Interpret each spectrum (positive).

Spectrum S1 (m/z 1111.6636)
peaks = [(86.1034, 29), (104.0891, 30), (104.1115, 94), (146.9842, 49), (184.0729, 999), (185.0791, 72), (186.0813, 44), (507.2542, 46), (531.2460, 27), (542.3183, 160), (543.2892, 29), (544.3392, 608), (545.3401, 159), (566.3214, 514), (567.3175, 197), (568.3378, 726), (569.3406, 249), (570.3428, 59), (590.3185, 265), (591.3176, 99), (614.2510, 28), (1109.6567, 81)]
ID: Best ion formula, uncertain: C56H100N2NaO14P2+. The selected precursor is its M+2 isotope peak. Eluted at 380 s.

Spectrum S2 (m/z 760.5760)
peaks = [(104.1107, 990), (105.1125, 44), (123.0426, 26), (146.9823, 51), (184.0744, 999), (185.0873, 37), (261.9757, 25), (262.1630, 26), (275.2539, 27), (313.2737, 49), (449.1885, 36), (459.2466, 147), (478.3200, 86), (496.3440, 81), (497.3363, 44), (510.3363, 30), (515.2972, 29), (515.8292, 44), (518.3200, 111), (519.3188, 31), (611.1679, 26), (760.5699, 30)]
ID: Likely the lipid PC 34:1 (C42H82NO8P, [M+H]+). Some main peaks are unassigned, so the spectrum may be mixed. Eluted at 394 s.

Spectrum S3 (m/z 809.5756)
peaks = [(86.1024, 68), (90.0674, 26), (135.0044, 41, "C2H3N2O5+"), (137.0724, 27), (146.9818, 165), (176.0667, 33), (184.0738, 999), (185.0778, 57), (226.9520, 29), (235.1184, 25), (249.1673, 26), (270.9791, 34), (304.1080, 26), (341.1873, 25), (349.1520, 30), (483.1116, 26), (622.4835, 37), (671.4861, 41), (673.6229, 41, "C43H81N2O3+"), (749.5169, 31), (805.5465, 56), (806.5740, 56)]
ID: Likely formula C45H81N2O8P ([M+H]+, ion C45H82N2O8P+). Eluted at 623 s.

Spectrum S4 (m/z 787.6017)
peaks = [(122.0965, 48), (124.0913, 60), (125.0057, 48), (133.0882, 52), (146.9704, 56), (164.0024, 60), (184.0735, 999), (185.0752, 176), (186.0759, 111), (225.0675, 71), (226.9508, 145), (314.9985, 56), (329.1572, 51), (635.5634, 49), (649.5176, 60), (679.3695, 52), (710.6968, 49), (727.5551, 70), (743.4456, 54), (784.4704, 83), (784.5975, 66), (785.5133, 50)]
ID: Best ion formula, uncertain: C44H85NO8P+. The selected precursor is its M+1 isotope peak. Eluted at 636 s.

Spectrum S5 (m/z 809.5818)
peaks = [(86.1012, 53), (87.1022, 48), (137.0655, 94), (146.9890, 47), (158.9638, 49), (184.0737, 999), (185.0772, 108), (186.0809, 63), (221.1121, 56, "C8H17N2O5+"), (226.9501, 90), (251.1328, 47), (268.9603, 85), (270.9732, 125), (413.1936, 54), (598.4868, 52, "C38H64NO4+"), (782.5712, 60, "C44H81NO8P+ (loss of HCN)"), (806.5692, 59), (806.6317, 92)]
ID: Best ion formula, uncertain: C45H82N2O8P+. A better scan would help confirm this. Eluted at 674 s.
Structure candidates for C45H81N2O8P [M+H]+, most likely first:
- 6% CCCCCCCCCCCCCCCC=CC(O)C(COP(=O)([O-])OCC[N+](C)(C)C)NC(=O)CCCC=CCC1C=CC(=O)C1C=CC(O)CCCCC
- 94% none of these

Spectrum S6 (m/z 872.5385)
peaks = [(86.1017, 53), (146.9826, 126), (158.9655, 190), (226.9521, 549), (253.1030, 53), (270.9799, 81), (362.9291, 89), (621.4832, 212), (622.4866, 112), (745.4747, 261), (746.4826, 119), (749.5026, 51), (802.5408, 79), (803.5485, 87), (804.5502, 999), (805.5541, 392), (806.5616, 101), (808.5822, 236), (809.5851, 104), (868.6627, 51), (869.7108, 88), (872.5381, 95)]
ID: Best ion formula, uncertain: C47H80NNaO10P+. This ion alone may not settle the call. Eluted at 760 s.

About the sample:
Source: Mus musculus
MS platform: maXis 4G
Run details: material: liver; treatment: PLT bile acid gavage; extract: methanol-water (7:3)
Dataset: Bile acids gavage experiment
Keywords: bile acids, mice
Accession: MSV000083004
